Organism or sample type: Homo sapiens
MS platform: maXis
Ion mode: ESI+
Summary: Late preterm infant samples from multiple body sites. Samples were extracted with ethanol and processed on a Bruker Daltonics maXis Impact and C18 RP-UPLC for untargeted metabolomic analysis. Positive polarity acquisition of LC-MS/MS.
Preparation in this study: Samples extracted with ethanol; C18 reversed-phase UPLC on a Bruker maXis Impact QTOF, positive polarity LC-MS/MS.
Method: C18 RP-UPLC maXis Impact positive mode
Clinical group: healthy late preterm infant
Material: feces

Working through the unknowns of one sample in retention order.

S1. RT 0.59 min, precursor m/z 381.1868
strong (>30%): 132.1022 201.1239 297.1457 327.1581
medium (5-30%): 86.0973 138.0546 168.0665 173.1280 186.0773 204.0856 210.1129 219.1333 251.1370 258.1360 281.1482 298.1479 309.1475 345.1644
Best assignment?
C15H29N2O9+; most likely C15H28N2O9 as [M+H]+. No structure assigned. Class: Carboxylic acids and derivatives.
Annotated peaks: 86.0973 = C5H12N+; 132.1022 = C6H14NO2+; 138.0546 = C7H8NO2+; 168.0665 = C8H10NO3+; 173.1280 = C8H17N2O2+; 186.0773 = C8H12NO4+; 201.1239 = C9H17N2O3+; 219.1333 = C9H19N2O4+; 297.1457 = C14H21N2O5+ loss of CH8O4; 345.1644 = C15H25N2O7+ loss of 2 H2O

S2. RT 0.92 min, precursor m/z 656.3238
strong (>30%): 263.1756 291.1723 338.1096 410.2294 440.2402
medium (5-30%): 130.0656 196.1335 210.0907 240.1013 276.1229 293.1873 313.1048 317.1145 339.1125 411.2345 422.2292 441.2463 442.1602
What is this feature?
Fragments with one fitting formula: 130.0656 C9H8N+.

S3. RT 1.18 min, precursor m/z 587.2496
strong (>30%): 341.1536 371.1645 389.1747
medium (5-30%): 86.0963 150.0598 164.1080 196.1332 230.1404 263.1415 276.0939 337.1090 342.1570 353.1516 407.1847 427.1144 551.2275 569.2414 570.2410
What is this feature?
Precursor loses 2 H2O to 551.2275, C6H12O6 to 407.1847, C12H20O10 to 263.1415. Fragments with one fitting formula: 164.1080 C10H14NO+, 86.0963 C5H12N+.

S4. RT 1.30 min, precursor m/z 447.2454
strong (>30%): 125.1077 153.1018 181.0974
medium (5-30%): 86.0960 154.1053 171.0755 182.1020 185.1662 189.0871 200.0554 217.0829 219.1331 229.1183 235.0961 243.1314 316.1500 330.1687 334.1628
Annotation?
Tentative composition C19H35N4O8+. The call may need more than this one scan.
Annotated peaks: 86.0960 = C5H12N+; 125.1077 = C7H13N2+; 153.1018 = C8H13N2O+; 181.0974 = C9H13N2O2+; 185.1662 = C10H21N2O+; 189.0871 = C7H13N2O4+; 200.0554 = C8H10NO5+; 217.0829 = C8H13N2O5+; 219.1331 = C9H19N2O4+; 229.1183 = C10H17N2O4+; 235.0961 = C13H15O4+; 243.1314 = C6H19N4O6+; 316.1500 = C13H22N3O6+

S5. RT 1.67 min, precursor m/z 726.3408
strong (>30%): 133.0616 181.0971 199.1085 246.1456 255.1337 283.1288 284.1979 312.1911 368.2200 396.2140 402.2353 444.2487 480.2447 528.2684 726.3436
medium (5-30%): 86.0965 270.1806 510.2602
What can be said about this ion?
Tentative composition C29H52N5O16+.
Annotated peaks: 86.0965 = C5H12N+; 133.0616 = C4H9N2O3+; 181.0971 = C9H13N2O2+; 199.1085 = C9H15N2O3+; 246.1456 = C10H20N3O4+; 255.1337 = C12H19N2O4+; 270.1806 = C13H24N3O3+; 283.1288 = C13H19N2O5+; 284.1979 = C14H26N3O3+; 312.1911 = C15H26N3O4+; 396.2140 = C19H30N3O6+; 402.2353 = C17H32N5O6+; 444.2487 = C19H34N5O7+; 480.2447 = C21H38NO11+; 510.2602 = C16H40N5O13+; 726.3436 = precursor

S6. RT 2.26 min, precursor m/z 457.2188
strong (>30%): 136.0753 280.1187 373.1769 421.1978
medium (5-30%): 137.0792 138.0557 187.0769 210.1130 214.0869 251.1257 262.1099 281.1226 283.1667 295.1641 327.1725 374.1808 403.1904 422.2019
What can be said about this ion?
C21H33N2O9+; most likely C21H32N2O9 as [M+H]+. No structure assigned. Class: Carboxylic acids and derivatives.
Annotated peaks: 136.0753 = C8H10NO+; 138.0557 = C7H8NO2+; 210.1130 = C11H16NO3+; 214.0869 = C13H12NO2+; 280.1187 = C14H18NO5+; 283.1667 = C14H23N2O4+; 295.1641 = C15H23N2O4+; 327.1725 = C19H23N2O3+; 373.1769 = C20H25N2O5+ loss of CH8O4; 421.1978 = C21H29N2O7+ loss of 2 H2O

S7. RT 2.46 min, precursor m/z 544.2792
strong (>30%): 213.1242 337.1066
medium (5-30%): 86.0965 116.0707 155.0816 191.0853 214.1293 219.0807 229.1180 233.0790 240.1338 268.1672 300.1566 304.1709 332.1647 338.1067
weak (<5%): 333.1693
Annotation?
Fragments with one fitting formula: 116.0707 C5H10NO2+, 86.0965 C5H12N+.

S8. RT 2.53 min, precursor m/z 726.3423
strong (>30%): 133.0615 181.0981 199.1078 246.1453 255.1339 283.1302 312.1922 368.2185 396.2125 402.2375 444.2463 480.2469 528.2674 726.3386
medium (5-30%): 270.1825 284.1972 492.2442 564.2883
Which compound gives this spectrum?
Tentative composition C29H52N5O16+.
Annotated peaks: 133.0615 = C4H9N2O3+; 181.0981 = C9H13N2O2+; 199.1078 = C9H15N2O3+; 246.1453 = C10H20N3O4+; 255.1339 = C12H19N2O4+; 270.1825 = C13H24N3O3+; 283.1302 = C13H19N2O5+; 284.1972 = C14H26N3O3+; 312.1922 = C15H26N3O4+; 368.2185 = C18H30N3O5+; 396.2125 = C19H30N3O6+; 492.2442 = C22H38NO11+; 564.2883 = C23H42N5O11+; 726.3386 = precursor

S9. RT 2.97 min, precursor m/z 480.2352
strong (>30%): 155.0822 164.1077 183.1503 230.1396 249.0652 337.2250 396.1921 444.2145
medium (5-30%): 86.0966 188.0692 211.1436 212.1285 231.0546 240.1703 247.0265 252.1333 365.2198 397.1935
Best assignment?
C23H34N3O8+; most likely C23H33N3O8 as [M+H]+. No structure assigned. Class: Carboxylic acids and derivatives. This scan alone may not settle the call.
Ranked candidates for C23H33N3O8 [M+H]+: CC(C)CC(NCC(=O)C(O)C(O)C(O)CO)C(=O)NC(Cc1c[nH]c2ccccc12)C(=O)O (in silico) 0.12; CCC(C)C(NCC(=O)C(O)C(O)C(O)CO)C(=O)NC(Cc1c[nH]c2ccccc12)C(=O)O (in silico) 0.04; none of these 0.84
Annotated peaks: 86.0966 = C5H12N+; 155.0822 = C7H11N2O2+; 164.1077 = C10H14NO+; 183.1503 = C10H19N2O+; 211.1436 = C11H19N2O2+; 212.1285 = C11H18NO3+; 230.1396 = C11H20NO4+; 240.1703 = C12H22N3O2+; 249.0652 = C15H9N2O2+; 252.1333 = C12H18N3O3+; 337.2250 = C19H31NO4+•; 365.2198 = C20H31NO5+•; 396.1921 = C22H26N3O4+ loss of CH8O4; 444.2145 = C23H30N3O6+ loss of 2 H2O

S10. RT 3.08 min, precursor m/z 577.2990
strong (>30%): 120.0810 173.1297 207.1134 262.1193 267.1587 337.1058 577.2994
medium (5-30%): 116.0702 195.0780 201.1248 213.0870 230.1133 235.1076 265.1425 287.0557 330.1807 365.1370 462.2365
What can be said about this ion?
C27H41N6O8+; most likely C27H40N6O8 as [M+H]+. No structure assigned.
Ranked candidates for C27H40N6O8 [M+H]+: CC(C)CC(N)C(=O)NC(CO)C(=O)NC(Cc1ccccc1)C(=O)NC(CC(N)=O)C(=O)N1CCCC1C(=O)O (in silico) 0.12; none of these 0.88
Annotated peaks: 116.0702 = C5H10NO2+; 120.0810 = C8H10N+; 173.1297 = C8H17N2O2+; 201.1248 = C9H17N2O3+; 207.1134 = C11H15N2O2+; 213.0870 = C9H13N2O4+; 230.1133 = C9H16N3O4+; 235.1076 = C12H15N2O3+; 262.1193 = C13H16N3O3+; 267.1587 = C15H23O4+; 330.1807 = C18H24N3O3+; 365.1370 = C17H21N2O7+; 462.2365 = C22H32N5O6+; 577.2994 = precursor

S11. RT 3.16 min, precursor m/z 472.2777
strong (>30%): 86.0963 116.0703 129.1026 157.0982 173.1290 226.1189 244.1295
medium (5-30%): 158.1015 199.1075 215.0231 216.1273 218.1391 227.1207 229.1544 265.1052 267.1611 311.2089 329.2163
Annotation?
Tentative composition C21H38N5O7+.
Annotated peaks: 86.0963 = C5H12N+; 116.0703 = C5H10NO2+; 129.1026 = C6H13N2O+; 157.0982 = C7H13N2O2+; 173.1290 = C8H17N2O2+; 199.1075 = C9H15N2O3+; 216.1273 = C13H16N2O+•; 218.1391 = C10H20NO4+; 226.1189 = C10H16N3O3+; 229.1544 = C11H21N2O3+; 244.1295 = C10H18N3O4+; 265.1052 = C12H15N3O4+•; 267.1611 = C15H23O4+; 311.2089 = C15H27N4O3+

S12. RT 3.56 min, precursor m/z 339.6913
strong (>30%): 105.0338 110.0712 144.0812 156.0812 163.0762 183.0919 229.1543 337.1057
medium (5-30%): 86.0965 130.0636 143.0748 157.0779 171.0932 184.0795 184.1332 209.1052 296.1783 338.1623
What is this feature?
Fragments with one fitting formula: 110.0712 C5H8N3+, 86.0965 C5H12N+.

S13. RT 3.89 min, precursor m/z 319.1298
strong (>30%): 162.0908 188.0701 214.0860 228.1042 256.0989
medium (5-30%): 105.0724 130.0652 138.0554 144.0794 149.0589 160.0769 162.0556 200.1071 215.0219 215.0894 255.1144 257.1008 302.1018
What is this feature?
C16H19N2O5+; most likely C16H18N2O5 as [M+H]+. No structure assigned.
Annotated peaks: 130.0652 = C9H8N+; 138.0554 = C7H8NO2+; 160.0769 = C10H10NO+; 162.0556 = C9H8NO2+; 162.0908 = C10H12NO+; 188.0701 = C11H10NO2+; 200.1071 = C13H14NO+; 214.0860 = C13H12NO2+; 255.1144 = C15H15N2O2+ loss of CH2O2 + H2O; 302.1018 = C16H16NO5+ loss of NH3

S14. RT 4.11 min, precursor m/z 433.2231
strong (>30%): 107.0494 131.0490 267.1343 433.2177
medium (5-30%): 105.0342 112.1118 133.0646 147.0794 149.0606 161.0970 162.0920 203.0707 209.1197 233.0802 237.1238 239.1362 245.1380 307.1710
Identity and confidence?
Fragments with one fitting formula: 112.1118 C7H14N+.

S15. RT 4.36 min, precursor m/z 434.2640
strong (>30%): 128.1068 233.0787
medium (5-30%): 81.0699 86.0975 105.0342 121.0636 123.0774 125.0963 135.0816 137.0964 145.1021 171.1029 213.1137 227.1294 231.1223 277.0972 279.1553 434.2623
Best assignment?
Tentative composition C23H36N3O5+. This scan alone may not settle the call.
Annotated peaks: 81.0699 = C6H9+; 86.0975 = C5H12N+; 105.0342 = C7H5O+; 121.0636 = C6H7N3+•; 123.0774 = C3H11N2O3+; 125.0963 = C8H13O+; 128.1068 = C7H14NO+; 135.0816 = C9H11O+; 137.0964 = C9H13O+; 145.1021 = C11H13+; 213.1137 = C11H17O4+; 227.1294 = C12H19O4+; 231.1223 = C11H19O5+; 233.0787 = C11H11N3O3+•; 434.2623 = precursor

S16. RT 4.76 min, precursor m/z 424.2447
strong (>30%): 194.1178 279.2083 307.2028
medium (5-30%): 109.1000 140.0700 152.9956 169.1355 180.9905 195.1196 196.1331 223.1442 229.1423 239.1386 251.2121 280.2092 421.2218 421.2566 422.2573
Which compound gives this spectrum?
Unassigned.

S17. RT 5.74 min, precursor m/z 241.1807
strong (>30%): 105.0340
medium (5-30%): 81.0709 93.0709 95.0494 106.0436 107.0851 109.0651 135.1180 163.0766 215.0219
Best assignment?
Candidate ion formulas, none certain: C14H25O3+ (score 0.79, explains 74%). If C14H25O3+: fragments: 135.1180 C10H15+, 109.0651 C7H9O+, 107.0851 C8H11+, 105.0340 C7H5O+, 95.0494 C6H7O+, 93.0709 C7H9+, 81.0709 C6H9+.

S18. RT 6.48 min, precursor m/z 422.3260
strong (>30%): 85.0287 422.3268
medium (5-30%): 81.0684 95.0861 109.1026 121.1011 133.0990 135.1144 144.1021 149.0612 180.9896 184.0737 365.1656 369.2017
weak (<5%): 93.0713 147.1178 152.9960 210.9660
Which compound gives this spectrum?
Tentative composition C25H44NO4+. This scan alone may not settle the call.
Annotated peaks: 85.0287 = C4H5O2+; 95.0861 = C7H11+; 121.1011 = C9H13+; 144.1021 = C7H14NO2+; 147.1178 = C11H15+; 184.0737 = C9H12O4+•; 422.3268 = precursor

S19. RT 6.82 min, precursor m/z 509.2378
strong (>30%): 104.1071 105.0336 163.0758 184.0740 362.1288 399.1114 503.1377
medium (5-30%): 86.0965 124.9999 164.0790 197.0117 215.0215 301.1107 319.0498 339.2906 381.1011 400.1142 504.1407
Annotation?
Fragments with one fitting formula: 104.1071 C5H14NO+, 86.0965 C5H12N+.

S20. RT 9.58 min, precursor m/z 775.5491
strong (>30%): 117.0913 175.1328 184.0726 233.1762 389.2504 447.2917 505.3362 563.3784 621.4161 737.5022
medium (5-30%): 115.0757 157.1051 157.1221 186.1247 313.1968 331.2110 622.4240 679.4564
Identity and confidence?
Fragments with one fitting formula: 115.0757 C6H11O2+.

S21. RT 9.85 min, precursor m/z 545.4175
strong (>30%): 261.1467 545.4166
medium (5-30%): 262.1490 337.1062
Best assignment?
C32H58NaO5+; most likely C32H58O5 as [M+Na]+. No structure assigned.
Ranked candidates for C32H58O5 [M+Na]+: CCCCCCCCCCCCCCCCCC(=O)OC1CCC(C)C23OC(C)C(CC(O)C12C)C3O (in silico) 0.04; CCCCCCCCCCCCCCCCCC(=O)OC1CCC(O)C2CC(=O)OC(C)CCCCC12 (in silico) 0.03; CCCCCCCCCCCCCCCCCOC1OC2OC3(C)CCC4C(C)CCC(C1C)C24OO3 (in silico) 0.03; none of these 0.90
Annotated peaks: 261.1467 = C14H22NaO3+; 545.4166 = precursor

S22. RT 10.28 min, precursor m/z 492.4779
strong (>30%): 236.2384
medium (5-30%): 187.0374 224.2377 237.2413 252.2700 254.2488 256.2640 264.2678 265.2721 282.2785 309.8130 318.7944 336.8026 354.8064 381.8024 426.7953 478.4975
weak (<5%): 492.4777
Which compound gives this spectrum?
A weak lead: Cer 32:1;O2, C32H63NO3, [M+H-H2O]+.
Annotated peaks: 224.2377 = C15H30N+; 236.2384 = C16H30N+; 252.2700 = C17H34N+; 254.2488 = C16H32NO+; 256.2640 = C16H34NO+; 264.2678 = C18H34N+; 282.2785 = C18H36NO+; 492.4777 = precursor

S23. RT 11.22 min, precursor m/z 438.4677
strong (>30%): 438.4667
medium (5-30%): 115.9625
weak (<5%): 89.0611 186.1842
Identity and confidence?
Tentative composition C29H60NO+. This scan alone may not settle the call.
